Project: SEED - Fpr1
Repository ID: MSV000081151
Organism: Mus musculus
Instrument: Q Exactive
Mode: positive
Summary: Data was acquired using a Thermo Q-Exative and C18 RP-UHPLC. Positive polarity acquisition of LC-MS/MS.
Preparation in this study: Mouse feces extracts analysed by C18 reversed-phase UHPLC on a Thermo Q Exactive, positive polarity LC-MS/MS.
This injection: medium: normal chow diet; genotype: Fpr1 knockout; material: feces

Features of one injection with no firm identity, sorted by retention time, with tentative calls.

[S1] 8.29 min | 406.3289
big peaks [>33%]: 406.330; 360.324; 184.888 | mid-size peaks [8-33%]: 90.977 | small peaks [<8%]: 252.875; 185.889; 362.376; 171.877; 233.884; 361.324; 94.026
Ion C23H45NNaO3+, likely [M+Na]+ of C23H45NO3; structure open. Another ion of the same compound would help confirm this. (p = 0.89).
Peak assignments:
  406.330 = precursor
  360.324 = C22H43NNaO+ loss of CH2O2
  94.026 = C3H5NNaO+

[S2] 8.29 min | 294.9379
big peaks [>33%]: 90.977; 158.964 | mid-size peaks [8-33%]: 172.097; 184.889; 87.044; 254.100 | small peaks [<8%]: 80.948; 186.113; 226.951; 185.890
Likely inorganic or metal-containing ion. (p = 0.80)

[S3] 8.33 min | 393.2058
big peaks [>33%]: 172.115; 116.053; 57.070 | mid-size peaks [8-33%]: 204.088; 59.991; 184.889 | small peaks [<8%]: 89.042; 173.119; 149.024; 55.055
Ion C18H37N2OS3+, likely [M+H]+ of C18H36N2OS3; structure open. (p = 0.89).
Peak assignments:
  204.088 = C9H18NS2+
  172.115 = C9H18NS+
  116.053 = C5H10NS+
  89.042 = C4H9S+
  59.991 = CH2NS+
  57.070 = C4H9+
Ranked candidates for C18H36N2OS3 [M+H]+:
  CCCCN(CCCC)C(=O)SSC(=S)N(CCCC)CCCC (in silico) 0.16
  CCCCN(CCCC)C(=S)S(=O)C(=S)N(CCCC)CCCC (in silico) 0.03
  something else 0.81

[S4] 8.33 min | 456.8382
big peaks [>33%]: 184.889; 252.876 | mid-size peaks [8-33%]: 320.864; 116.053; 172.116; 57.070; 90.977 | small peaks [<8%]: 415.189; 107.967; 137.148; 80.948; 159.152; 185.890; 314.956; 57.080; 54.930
Likely inorganic or metal-containing ion. (p = 0.80)

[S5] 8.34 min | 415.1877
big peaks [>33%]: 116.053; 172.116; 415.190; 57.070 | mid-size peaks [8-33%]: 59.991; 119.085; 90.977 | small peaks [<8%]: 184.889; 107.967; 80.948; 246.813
Ion C18H36N2NaOS3+, likely [M+Na]+ of C18H36N2OS3; structure open. Another ion of the same compound would help confirm this. (p = 0.83).
Peak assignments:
  415.190 = precursor
  172.116 = C9H18NS+
  119.085 = C9H11+
  116.053 = C5H10NS+
  59.991 = CH2NS+
  57.070 = C4H9+

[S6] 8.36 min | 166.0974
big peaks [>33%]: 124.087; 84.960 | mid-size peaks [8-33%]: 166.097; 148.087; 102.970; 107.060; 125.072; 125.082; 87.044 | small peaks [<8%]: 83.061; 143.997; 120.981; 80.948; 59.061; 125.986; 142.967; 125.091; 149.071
Tentative composition C8H12N3O+. (p = 0.68).
Peak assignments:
  166.097 = precursor
  148.087 = C8H10N3+ loss of H2O
  125.072 = C6H9N2O+ loss of C2H3N
  124.087 = C6H10N3+ loss of C2H2O
  107.060 = C6H7N2+ loss of C2H5NO
  83.061 = C4H7N2+ loss of C4H5NO
  59.061 = C2H7N2+
Ranked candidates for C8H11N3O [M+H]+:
  N-(4,6-dimethylpyrimidin-2-yl)acetamide, CC(=O)Nc1nc(C)cc(C)n1 0.04
  1-(4,6-dimethyl-1,3,5-triazin-2-yl)propan-2-one, CC(=O)Cc1nc(C)nc(C)n1 0.03
  N-(2,6-dimethylpyrimidin-4-yl)acetamide, CC(=O)Nc1cc(C)nc(C)n1 (in silico) 0.03
  something else 0.90

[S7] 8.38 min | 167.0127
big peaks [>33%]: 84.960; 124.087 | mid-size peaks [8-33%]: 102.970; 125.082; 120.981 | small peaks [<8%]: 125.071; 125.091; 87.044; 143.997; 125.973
Likely inorganic or metal-containing ion. (p = 0.80)

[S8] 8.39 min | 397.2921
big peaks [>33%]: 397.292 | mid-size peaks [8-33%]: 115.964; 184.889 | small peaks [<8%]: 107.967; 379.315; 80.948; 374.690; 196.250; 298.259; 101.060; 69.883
Tentative composition C21H42NaO5+. Another ion of the same compound would help confirm this.

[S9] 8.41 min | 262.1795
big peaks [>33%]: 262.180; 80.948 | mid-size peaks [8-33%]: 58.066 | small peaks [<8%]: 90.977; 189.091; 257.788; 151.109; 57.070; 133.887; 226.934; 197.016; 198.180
The ion is C16H24NO2+. This scan alone may not settle the call.

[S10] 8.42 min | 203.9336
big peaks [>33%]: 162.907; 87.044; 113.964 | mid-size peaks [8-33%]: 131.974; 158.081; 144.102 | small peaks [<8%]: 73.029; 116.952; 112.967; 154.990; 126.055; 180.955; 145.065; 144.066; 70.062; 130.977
Not annotated.

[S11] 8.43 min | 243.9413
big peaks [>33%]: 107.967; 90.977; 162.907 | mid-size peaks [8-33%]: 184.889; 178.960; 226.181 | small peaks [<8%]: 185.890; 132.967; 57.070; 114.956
Likely inorganic or metal-containing ion. (p = 0.80)

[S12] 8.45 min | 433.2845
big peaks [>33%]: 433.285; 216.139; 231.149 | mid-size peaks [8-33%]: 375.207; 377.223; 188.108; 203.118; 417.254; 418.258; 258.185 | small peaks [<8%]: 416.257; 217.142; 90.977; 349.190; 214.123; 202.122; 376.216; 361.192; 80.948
The ion is C28H37N2O2+. Class: Quinolines and derivatives. (p = 0.99).
Peak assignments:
  433.285 = precursor
  417.254 = C27H33N2O2+ loss of CH4
  416.257 = C28H34NO2+ loss of NH3
  377.223 = C24H29N2O2+ loss of C4H8
  375.207 = C24H27N2O2+ loss of C4H10
  349.190 = C22H25N2O2+ loss of C6H12
  258.185 = C17H24NO+
  231.149 = C14H19N2O+
  214.123 = C14H16NO+
  203.118 = C12H15N2O+
  202.122 = C13H16NO+
  188.108 = C12H14NO+

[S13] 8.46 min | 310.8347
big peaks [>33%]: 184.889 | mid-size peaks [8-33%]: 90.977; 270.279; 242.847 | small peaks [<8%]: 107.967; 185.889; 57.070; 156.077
Likely inorganic or metal-containing ion. (p = 0.80)

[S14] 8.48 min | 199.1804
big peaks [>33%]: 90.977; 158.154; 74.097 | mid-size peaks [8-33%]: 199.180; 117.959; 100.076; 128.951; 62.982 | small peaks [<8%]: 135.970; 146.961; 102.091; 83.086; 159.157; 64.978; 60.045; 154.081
Tentative composition C11H23N2O+. (p = 0.89).
Peak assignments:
  199.180 = precursor
  158.154 = C9H20NO+ loss of C2H3N
  102.091 = C5H12NO+ loss of C6H11N
  100.076 = C5H10NO+ loss of C6H13N
  83.086 = C6H11+
  74.097 = C4H12N+

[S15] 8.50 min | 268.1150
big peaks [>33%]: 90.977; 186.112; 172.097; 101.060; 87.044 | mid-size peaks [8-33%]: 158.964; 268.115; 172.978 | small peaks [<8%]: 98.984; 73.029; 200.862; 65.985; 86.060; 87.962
Low-mass fragments fit 172.097 C8H14NO3+, 101.060 C5H9O2+, 87.044 C4H7O2+, 73.029 C3H5O2+.
